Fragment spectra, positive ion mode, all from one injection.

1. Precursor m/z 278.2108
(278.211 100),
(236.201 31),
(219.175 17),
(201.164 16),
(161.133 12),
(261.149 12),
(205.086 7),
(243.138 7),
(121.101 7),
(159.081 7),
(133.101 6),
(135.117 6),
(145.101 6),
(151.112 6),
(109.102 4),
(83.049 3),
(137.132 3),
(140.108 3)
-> By mass alone: 161.133 C12H17+, 151.112 C10H15O+, 140.108 C8H14NO+, 137.132 C10H17+, 135.117 C10H15+, 121.101 C9H13+, 109.102 C8H13+, 83.049 C5H7O+. RT 480 s.

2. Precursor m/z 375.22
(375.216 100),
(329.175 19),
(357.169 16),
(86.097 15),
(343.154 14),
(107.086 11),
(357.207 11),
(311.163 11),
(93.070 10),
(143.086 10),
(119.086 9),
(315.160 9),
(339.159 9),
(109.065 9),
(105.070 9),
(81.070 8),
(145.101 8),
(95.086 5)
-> By mass alone: 143.086 C11H11+, 119.086 C9H11+, 109.065 C7H9O+, 107.086 C8H11+, 105.070 C8H9+, 95.086 C7H11+, 93.070 C7H9+, 86.097 C5H12N+, 81.070 C6H9+. Often a marker: 86.097 (leucine or isoleucine immonium); isomers are possible. RT 477 s.

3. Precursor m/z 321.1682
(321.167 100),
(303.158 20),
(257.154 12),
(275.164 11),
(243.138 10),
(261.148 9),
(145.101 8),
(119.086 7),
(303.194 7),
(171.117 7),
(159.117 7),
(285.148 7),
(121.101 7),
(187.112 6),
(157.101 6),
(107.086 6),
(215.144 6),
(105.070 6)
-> By mass alone: 171.117 C13H15+, 159.117 C12H15+, 157.101 C12H13+, 121.101 C9H13+, 119.086 C9H11+, 107.086 C8H11+, 105.070 C8H9+. RT 476 s.

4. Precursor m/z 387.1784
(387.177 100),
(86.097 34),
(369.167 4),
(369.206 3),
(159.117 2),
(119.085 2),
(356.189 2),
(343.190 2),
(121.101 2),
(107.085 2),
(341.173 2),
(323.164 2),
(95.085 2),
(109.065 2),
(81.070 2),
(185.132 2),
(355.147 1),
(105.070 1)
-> By mass alone: 159.117 C12H15+, 121.101 C9H13+, 86.097 C5H12N+. Often a marker: 86.097 (leucine or isoleucine immonium); isomers are possible. RT 482 s.

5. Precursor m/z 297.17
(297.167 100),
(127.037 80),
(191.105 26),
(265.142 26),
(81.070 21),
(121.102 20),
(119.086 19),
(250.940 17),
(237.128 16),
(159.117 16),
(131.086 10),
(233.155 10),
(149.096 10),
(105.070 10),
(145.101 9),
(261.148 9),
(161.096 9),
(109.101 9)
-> By mass alone: 159.117 C12H15+, 149.096 C10H13O+, 131.086 C10H11+, 121.102 C9H13+, 119.086 C9H11+, 109.101 C8H13+, 105.070 C8H9+, 81.070 C6H9+. RT 484 s.

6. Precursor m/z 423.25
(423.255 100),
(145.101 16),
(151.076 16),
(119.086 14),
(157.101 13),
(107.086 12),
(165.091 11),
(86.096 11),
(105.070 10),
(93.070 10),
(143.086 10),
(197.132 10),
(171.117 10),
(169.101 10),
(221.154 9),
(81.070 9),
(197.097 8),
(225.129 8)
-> By mass alone: 171.117 C13H15+, 169.101 C13H13+, 157.101 C12H13+, 151.076 C9H11O2+, 143.086 C11H11+, 119.086 C9H11+, 107.086 C8H11+, 105.070 C8H9+, 93.070 C7H9+, 86.096 C5H12N+, 81.070 C6H9+. Often a marker: 86.096 (leucine or isoleucine immonium); isomers are possible. RT 487 s.

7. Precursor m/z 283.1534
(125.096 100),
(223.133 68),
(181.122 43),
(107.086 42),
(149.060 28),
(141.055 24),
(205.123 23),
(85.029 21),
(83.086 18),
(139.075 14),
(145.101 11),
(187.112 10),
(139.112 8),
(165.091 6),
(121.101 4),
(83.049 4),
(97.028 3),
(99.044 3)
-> By mass alone: 165.091 C10H13O2+, 141.055 C7H9O3+, 139.112 C9H15O+, 125.096 C8H13O+, 107.086 C8H11+, 85.029 C4H5O2+, 83.086 C6H11+. RT 474 s.

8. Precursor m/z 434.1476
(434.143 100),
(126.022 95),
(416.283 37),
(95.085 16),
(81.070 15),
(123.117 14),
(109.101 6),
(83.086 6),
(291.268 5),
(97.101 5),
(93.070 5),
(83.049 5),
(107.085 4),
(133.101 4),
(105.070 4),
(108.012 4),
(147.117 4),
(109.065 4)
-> By mass alone: 123.117 C9H15+, 109.101 C8H13+, 97.101 C7H13+, 95.085 C7H11+, 93.070 C7H9+, 83.086 C6H11+, 81.070 C6H9+. RT 475 s.

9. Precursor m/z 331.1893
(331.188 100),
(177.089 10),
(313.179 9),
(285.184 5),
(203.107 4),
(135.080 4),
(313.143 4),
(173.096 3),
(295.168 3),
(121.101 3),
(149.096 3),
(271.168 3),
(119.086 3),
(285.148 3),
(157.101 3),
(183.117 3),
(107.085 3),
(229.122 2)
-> By mass alone: 157.101 C12H13+, 149.096 C10H13O+, 135.080 C9H11O+, 121.101 C9H13+, 119.086 C9H11+, 107.085 C8H11+. RT 482 s.

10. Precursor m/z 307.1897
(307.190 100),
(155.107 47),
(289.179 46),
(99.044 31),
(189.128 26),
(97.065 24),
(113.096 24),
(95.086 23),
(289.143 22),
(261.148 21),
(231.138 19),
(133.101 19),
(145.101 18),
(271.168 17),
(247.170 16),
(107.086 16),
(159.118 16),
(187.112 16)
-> By mass alone: 155.107 C9H15O2+, 113.096 C7H13O+, 107.086 C8H11+, 99.044 C5H7O2+, 97.065 C6H9O+, 95.086 C7H11+. RT 478 s.

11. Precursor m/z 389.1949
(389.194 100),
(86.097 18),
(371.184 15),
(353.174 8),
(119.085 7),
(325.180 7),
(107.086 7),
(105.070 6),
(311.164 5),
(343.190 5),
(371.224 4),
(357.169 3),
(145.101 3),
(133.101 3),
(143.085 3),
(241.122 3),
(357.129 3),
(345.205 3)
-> By mass alone: 143.085 C11H11+, 119.085 C9H11+, 107.086 C8H11+, 105.070 C8H9+, 86.097 C5H12N+. Often a marker: 86.097 (leucine or isoleucine immonium); isomers are possible. RT 473 s.

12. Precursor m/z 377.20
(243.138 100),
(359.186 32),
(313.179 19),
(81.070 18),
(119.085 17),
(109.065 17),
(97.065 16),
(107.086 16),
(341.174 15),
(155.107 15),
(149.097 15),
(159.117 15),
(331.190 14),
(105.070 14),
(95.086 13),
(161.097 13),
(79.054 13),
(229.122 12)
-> By mass alone: 159.117 C12H15+, 155.107 C9H15O2+, 149.097 C10H13O+, 119.085 C9H11+, 109.065 C7H9O+, 107.086 C8H11+, 105.070 C8H9+, 97.065 C6H9O+, 95.086 C7H11+, 81.070 C6H9+, 79.054 C6H7+. RT 484 s.

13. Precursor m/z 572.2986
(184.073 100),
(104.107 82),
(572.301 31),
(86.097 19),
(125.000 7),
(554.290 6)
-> By mass alone: 104.107 C5H14NO+, 86.097 C5H12N+. Often a marker: 104.107 (choline); isomers are possible. RT 472 s.

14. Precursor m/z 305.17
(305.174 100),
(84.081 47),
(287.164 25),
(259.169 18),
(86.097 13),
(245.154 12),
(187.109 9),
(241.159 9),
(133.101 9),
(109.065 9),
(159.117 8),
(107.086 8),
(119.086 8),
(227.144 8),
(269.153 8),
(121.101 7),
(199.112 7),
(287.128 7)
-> By mass alone: 159.117 C12H15+, 121.101 C9H13+, 119.086 C9H11+, 109.065 C7H9O+, 107.086 C8H11+, 86.097 C5H12N+, 84.081 C5H10N+. Often a marker: 86.097 (leucine or isoleucine immonium), 84.081 (lysine or pipecolate immonium); isomers are possible. RT 484 s.

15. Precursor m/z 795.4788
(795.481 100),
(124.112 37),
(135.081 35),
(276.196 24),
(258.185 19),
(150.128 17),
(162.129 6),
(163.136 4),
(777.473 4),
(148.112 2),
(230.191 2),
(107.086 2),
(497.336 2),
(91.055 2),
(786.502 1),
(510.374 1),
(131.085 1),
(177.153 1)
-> By mass alone: 150.128 C10H16N+, 148.112 C10H14N+, 135.081 C9H11O+, 124.112 C8H14N+. RT 474 s.

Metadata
Source given for the study: environmental samples
Acquired on: Q Exactive
Material: seawater dissolved organic matter
Extract: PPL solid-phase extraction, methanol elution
Latitude and longitude as deposited: 34.85 N, 121.44 W
Method: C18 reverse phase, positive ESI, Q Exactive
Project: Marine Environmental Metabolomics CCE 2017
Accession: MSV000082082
